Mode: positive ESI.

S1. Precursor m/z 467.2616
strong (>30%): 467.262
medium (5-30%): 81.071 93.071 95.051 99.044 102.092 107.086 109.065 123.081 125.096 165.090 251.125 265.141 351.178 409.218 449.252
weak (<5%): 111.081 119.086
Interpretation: Ion C23H40NaO8+, likely [M+Na]+ of C23H40O8; structure open. This scan alone may not settle the call. (p = 0.76). RT 199 s.
Peaks: 81.071 C6H9+ | 99.044 C5H7O2+ | 107.086 C8H11+ | 109.065 C7H9O+ | 111.081 C7H11O+ | 119.086 C9H11+ | 165.090 C10H13O2+ | 251.125 C12H20NaO4+ | 265.141 C13H22NaO4+ | 351.178 C17H28NaO6+ | 449.252 C23H38NaO7+ (H2O lost) | 467.262 precursor

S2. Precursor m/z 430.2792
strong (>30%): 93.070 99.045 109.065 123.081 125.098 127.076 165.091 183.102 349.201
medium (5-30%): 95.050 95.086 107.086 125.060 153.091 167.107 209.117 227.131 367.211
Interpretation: Tentative composition C22H40NO7+. This scan alone may not settle the call. (p = 0.89). RT 200 s.
Peaks: 93.070 C7H9+ | 95.050 C6H7O+ | 95.086 C7H11+ | 99.045 C5H7O2+ | 107.086 C8H11+ | 109.065 C7H9O+ | 125.060 C7H9O2+ | 127.076 C7H11O2+ | 153.091 C9H13O2+ | 165.091 C10H13O2+ | 167.107 C10H15O2+ | 183.102 C10H15O3+ | 209.117 C12H17O3+ | 227.131 C15H17NO+• | 349.201 C20H29O5+ (C2H11NO2 lost) | 367.211 C20H31O6+ (C2H9NO lost)

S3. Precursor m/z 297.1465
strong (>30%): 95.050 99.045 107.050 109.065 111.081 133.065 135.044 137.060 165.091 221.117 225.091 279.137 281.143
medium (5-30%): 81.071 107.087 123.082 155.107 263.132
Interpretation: Precursor loses H2O to 279.137. Small ions: 155.107 C9H15O2+, 111.081 C7H11O+, 109.065 C7H9O+, 107.050 C7H7O+, 99.045 C5H7O2+, 95.050 C6H7O+, 81.071 C6H9+. Formula candidates: C17H22NaO3+, score 0.13. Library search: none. RT 201 s.

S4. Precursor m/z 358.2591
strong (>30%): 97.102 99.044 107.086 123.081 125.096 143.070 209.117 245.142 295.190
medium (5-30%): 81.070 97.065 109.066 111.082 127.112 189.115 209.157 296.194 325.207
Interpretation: Tentative composition C19H36NO5+. This scan alone may not settle the call. (p = 0.79). RT 202 s.
Peaks: 81.070 C6H9+ | 97.065 C6H9O+ | 97.102 C7H13+ | 99.044 C5H7O2+ | 107.086 C8H11+ | 127.112 C8H15O+ | 143.070 C7H11O3+ | 189.115 C12H15NO+• | 295.190 C17H27O4+ (C2H9NO lost)

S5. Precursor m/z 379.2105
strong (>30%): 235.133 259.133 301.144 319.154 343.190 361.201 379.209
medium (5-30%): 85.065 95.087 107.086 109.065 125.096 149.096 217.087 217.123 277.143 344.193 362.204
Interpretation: Tentative composition C19H32NaO6+. Another ion of the same compound would help confirm this. (p = 0.79). RT 203 s.
Peaks: 85.065 C5H9O+ | 107.086 C8H11+ | 109.065 C7H9O+ | 149.096 C10H13O+ | 235.133 C14H19O3+ | 259.133 C16H19O3+ | 277.143 C16H21O4+ | 379.209 precursor

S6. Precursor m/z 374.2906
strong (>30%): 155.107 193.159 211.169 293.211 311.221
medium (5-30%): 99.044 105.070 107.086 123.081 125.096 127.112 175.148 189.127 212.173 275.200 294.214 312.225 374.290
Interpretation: Tentative composition C20H40NO5+. This scan alone may not settle the call. (p = 0.86). RT 204 s.
Peaks: 99.044 C5H7O2+ | 105.070 C8H9+ | 107.086 C8H11+ | 127.112 C8H15O+ | 155.107 C9H15O2+ | 175.148 C13H19+ | 189.127 C13H17O+ | 193.159 C13H21O+ | 211.169 C13H23O2+ | 275.200 C18H27O2+ (C2H13NO3 lost) | 293.211 C18H29O3+ (C2H11NO2 lost) | 311.221 C18H31O4+ (C2H9NO lost) | 374.290 precursor

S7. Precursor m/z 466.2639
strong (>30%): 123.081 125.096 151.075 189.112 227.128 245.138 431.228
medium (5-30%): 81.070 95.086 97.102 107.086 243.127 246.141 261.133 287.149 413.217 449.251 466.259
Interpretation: Tentative composition C21H40NO10+. RT 205 s.
Peaks: 81.070 C6H9+ | 95.086 C7H11+ | 97.102 C7H13+ | 107.086 C8H11+ | 151.075 C9H11O2+ | 189.112 C9H17O4+ | 227.128 C12H19O4+ | 243.127 C15H17NO2+• | 245.138 C12H21O5+ | 261.133 C12H21O6+ | 287.149 C14H23O6+ | 413.217 C21H33O8+ (2 H2O + NH3 lost) | 431.228 C21H35O9+ (H2O + NH3 lost)

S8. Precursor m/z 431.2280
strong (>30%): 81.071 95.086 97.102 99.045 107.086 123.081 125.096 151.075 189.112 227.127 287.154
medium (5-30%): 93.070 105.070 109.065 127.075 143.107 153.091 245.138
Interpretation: Tentative composition C21H35O9+. This scan alone may not settle the call. (p = 0.75). RT 205 s.
Peaks: 81.071 C6H9+ | 93.070 C7H9+ | 95.086 C7H11+ | 97.102 C7H13+ | 99.045 C5H7O2+ | 105.070 C8H9+ | 107.086 C8H11+ | 109.065 C7H9O+ | 127.075 C7H11O2+ | 143.107 C8H15O2+ | 151.075 C9H11O2+ | 153.091 C9H13O2+ | 189.112 C9H17O4+ | 227.127 C12H19O4+ | 245.138 C12H21O5+

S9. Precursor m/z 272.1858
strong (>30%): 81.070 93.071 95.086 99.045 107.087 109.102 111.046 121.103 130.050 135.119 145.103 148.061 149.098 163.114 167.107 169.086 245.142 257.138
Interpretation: Tentative composition C14H26NO4+. Some main peaks are unassigned, so the spectrum may be mixed. RT 206 s.

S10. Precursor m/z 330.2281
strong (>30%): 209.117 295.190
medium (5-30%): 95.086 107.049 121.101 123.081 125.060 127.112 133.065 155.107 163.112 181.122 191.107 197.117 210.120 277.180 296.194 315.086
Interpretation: Ion C17H32NO5+, likely [M+NH4]+ of C17H28O5; structure open. Some main peaks are unassigned, so the spectrum may be mixed. RT 207 s.

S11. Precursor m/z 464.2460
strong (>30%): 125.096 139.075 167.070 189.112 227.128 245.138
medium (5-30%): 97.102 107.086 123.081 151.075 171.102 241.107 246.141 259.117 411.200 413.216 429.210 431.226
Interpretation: Tentative composition C21H38NO10+. RT 207 s.
Peaks: 97.102 C7H13+ | 107.086 C8H11+ | 139.075 C8H11O2+ | 151.075 C9H11O2+ | 167.070 C9H11O3+ | 171.102 C9H15O3+ | 189.112 C9H17O4+ | 227.128 C12H19O4+ | 241.107 C12H17O5+ | 245.138 C12H21O5+ | 259.117 C12H19O6+ | 411.200 C21H31O8+ (2 H2O + NH3 lost)

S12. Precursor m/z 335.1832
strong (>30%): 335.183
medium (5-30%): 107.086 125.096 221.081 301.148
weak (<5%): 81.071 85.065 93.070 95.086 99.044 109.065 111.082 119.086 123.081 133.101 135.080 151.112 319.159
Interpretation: Ion C17H28NaO5+, likely [M+Na]+ of C17H28O5; structure open. This scan alone may not settle the call. (p = 0.75). RT 208 s.
Peaks: 81.071 C6H9+ | 85.065 C5H9O+ | 93.070 C7H9+ | 95.086 C7H11+ | 99.044 C5H7O2+ | 107.086 C8H11+ | 109.065 C7H9O+ | 119.086 C9H11+ | 151.112 C10H15O+ | 335.183 precursor

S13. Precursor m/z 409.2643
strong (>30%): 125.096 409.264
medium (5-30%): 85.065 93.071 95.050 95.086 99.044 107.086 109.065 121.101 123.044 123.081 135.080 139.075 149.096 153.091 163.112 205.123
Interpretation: Small ions: 163.112 C11H15O+, 149.096 C10H13O+, 123.044 C7H7O2+, 109.065 C7H9O+, 107.086 C8H11+, 99.044 C5H7O2+, 95.086 C7H11+, 95.050 C6H7O+, 85.065 C5H9O+. No formula scored well. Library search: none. RT 209 s.

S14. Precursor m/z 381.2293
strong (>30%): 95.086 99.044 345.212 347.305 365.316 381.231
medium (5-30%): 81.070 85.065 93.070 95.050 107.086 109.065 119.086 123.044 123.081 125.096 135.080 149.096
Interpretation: Small ions: 149.096 C10H13O+, 119.086 C9H11+, 109.065 C7H9O+, 107.086 C8H11+, 99.044 C5H7O2+, 95.086 C7H11+, 95.050 C6H7O+, 93.070 C7H9+, 85.065 C5H9O+, 81.070 C6H9+. No formula scored well. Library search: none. RT 211 s.

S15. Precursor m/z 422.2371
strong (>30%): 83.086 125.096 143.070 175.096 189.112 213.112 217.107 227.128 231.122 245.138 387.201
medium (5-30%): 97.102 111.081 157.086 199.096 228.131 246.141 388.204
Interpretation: Tentative composition C19H36NO9+. RT 211 s.
Peaks: 83.086 C6H11+ | 97.102 C7H13+ | 111.081 C7H11O+ | 143.070 C7H11O3+ | 157.086 C8H13O3+ | 175.096 C8H15O4+ | 189.112 C9H17O4+ | 199.096 C10H15O4+ | 213.112 C11H17O4+ | 217.107 C10H17O5+ | 227.128 C12H19O4+ | 231.122 C11H19O5+ | 245.138 C12H21O5+ | 387.201 C19H31O8+ (H2O + NH3 lost)

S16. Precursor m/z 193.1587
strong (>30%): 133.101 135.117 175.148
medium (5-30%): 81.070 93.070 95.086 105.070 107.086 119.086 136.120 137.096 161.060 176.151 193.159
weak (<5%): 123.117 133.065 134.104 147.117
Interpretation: Ion C13H21O+, likely [M+H]+ of C13H20O; structure open. (p = 0.80). RT 211 s.
Chance of each structure for C13H20O [M+H]+: Ionone, CC(=O)C=CC1C(C)=CCCC1(C)C: 0.10 | 1-(3-methyl-6-prop-1-en-2-ylcyclohex-2-en-1-yl)propan-2-one, C=C(C)C1CCC(C)=CC1CC(C)=O: 0.05 | pseudoionone, CC(=O)C=CC=C(C)CCC=C(C)C: 0.04 | not listed: 0.81
Peaks: 81.070 C6H9+ | 93.070 C7H9+ | 95.086 C7H11+ (C6H10O lost) | 105.070 C8H9+ (C5H12O lost) | 107.086 C8H11+ (C5H10O lost) | 119.086 C9H11+ (C4H10O lost) | 123.117 C9H15+ (C4H6O lost) | 135.117 C10H15+ (C3H6O lost) | 137.096 C9H13O+ (C4H8 lost) | 147.117 C11H15+ (C2H6O lost) | 175.148 C13H19+ (H2O lost) | 193.159 precursor

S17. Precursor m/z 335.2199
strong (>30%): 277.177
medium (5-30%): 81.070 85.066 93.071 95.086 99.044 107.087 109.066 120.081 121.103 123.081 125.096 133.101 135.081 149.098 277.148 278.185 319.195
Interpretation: Small ions: 120.081 C8H10N+, 99.044 C5H7O2+, 95.086 C7H11+, 81.070 C6H9+. Commonly read as 120.081 (phenylalanine immonium), though other structures fit. No formula scored well. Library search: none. RT 213 s.

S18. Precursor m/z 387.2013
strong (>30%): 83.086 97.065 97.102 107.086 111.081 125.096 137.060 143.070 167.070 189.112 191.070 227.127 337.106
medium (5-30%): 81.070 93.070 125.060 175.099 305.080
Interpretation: Formula candidates: C19H31O8+, score 0.80. Assuming C19H31O8+: assigned ions: 227.127 C12H19O4+, 191.070 C11H11O3+, 189.112 C9H17O4+, 167.070 C9H11O3+, 143.070 C7H11O3+, 137.060 C8H9O2+, 125.060 C7H9O2+, 111.081 C7H11O+, 107.086 C8H11+, 97.102 C7H13+, 97.065 C6H9O+, 93.070 C7H9+, 83.086 C6H11+, 81.070 C6H9+. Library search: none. RT 213 s.

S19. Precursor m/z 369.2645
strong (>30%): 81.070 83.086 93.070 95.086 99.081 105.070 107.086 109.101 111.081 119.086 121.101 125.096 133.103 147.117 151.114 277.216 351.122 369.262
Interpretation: Tentative composition C21H37O5+. (p = 0.80). RT 213 s.
Peaks: 81.070 C6H9+ | 83.086 C6H11+ | 93.070 C7H9+ | 95.086 C7H11+ | 99.081 C6H11O+ | 105.070 C8H9+ | 107.086 C8H11+ | 109.101 C8H13+ | 111.081 C7H11O+ | 119.086 C9H11+ | 147.117 C11H15+ | 277.216 C18H29O2+ (C3H8O3 lost) | 369.262 precursor

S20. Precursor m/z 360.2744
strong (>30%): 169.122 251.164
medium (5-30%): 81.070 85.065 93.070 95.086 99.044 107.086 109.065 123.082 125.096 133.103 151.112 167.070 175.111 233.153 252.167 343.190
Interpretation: Tentative composition C19H38NO5+. The call may need more than this one scan. (p = 0.63). RT 213 s.
Peaks: 81.070 C6H9+ | 85.065 C5H9O+ | 93.070 C7H9+ | 95.086 C7H11+ | 99.044 C5H7O2+ | 107.086 C8H11+ | 109.065 C7H9O+ | 151.112 C10H15O+ | 167.070 C9H11O3+ | 169.122 C10H17O2+ | 175.111 C12H15O+

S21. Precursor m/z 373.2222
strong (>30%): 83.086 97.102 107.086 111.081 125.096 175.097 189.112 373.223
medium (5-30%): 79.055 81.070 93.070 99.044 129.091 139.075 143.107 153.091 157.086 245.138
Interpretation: Tentative composition C19H33O7+. This scan alone may not settle the call. (p = 0.86). RT 214 s.
Peaks: 79.055 C6H7+ | 81.070 C6H9+ | 83.086 C6H11+ | 93.070 C7H9+ | 97.102 C7H13+ | 99.044 C5H7O2+ | 107.086 C8H11+ | 111.081 C7H11O+ | 129.091 C7H13O2+ | 139.075 C8H11O2+ | 143.107 C8H15O2+ | 153.091 C9H13O2+ | 157.086 C8H13O3+ | 175.097 C8H15O4+ | 189.112 C9H17O4+ | 245.138 C12H21O5+ | 373.223 precursor

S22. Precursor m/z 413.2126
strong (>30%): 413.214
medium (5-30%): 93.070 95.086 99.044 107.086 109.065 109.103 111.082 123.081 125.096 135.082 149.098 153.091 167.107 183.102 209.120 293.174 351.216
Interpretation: Ion C19H34NaO8+, likely [M+Na]+ of C19H34O8; structure open. Another ion of the same compound would help confirm this. (p = 0.75). RT 214 s.
Peaks: 93.070 C7H9+ | 95.086 C7H11+ | 99.044 C5H7O2+ | 107.086 C8H11+ | 109.065 C7H9O+ | 153.091 C9H13O2+ | 167.107 C10H15O2+ | 183.102 C10H15O3+ | 293.174 C17H25O4+ | 351.216 C18H32NaO5+ (CH2O3 lost) | 413.214 precursor

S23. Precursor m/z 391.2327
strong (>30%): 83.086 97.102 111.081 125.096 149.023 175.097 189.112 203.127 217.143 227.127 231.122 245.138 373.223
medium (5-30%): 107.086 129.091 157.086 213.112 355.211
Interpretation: Tentative composition C19H35O8+. RT 215 s.
Peaks: 83.086 C6H11+ | 97.102 C7H13+ | 107.086 C8H11+ | 111.081 C7H11O+ | 129.091 C7H13O2+ | 149.023 C8H5O3+ | 157.086 C8H13O3+ | 175.097 C8H15O4+ | 189.112 C9H17O4+ | 203.127 C10H19O4+ | 213.112 C11H17O4+ | 217.143 C11H21O4+ | 227.127 C12H19O4+ | 231.122 C11H19O5+ | 245.138 C12H21O5+ | 355.211 C19H31O6+ (2 H2O lost) | 373.223 C19H33O7+ (H2O lost)

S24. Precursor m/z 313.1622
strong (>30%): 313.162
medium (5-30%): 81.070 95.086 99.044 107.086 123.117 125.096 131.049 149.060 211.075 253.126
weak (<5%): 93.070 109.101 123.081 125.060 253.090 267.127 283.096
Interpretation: Tentative composition C14H26NaO6+. The call may need more than this one scan. (p = 0.63). RT 215 s.
Peaks: 81.070 C6H9+ | 93.070 C7H9+ | 95.086 C7H11+ | 99.044 C5H7O2+ | 107.086 C8H11+ | 109.101 C8H13+ | 123.117 C9H15+ | 125.060 C7H9O2+ | 131.049 C9H7O+ | 149.060 C9H9O2+ | 313.162 precursor

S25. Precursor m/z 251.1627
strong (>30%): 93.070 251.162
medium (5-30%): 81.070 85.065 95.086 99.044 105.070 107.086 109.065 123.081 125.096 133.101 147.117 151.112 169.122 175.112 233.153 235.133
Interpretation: Precursor loses H2O to 233.153. Small ions: 147.117 C11H15+, 109.065 C7H9O+, 107.086 C8H11+, 105.070 C8H9+, 99.044 C5H7O2+, 95.086 C7H11+, 93.070 C7H9+, 85.065 C5H9O+, 81.070 C6H9+. No formula scored well. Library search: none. RT 215 s.

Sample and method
Listed for the study as a whole: Homo sapiens, environmental samples
Instrument: Orbitrap (Q-Exactive)
Preparation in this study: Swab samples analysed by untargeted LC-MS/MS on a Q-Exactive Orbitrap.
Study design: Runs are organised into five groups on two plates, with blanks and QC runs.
Material: swab
Repository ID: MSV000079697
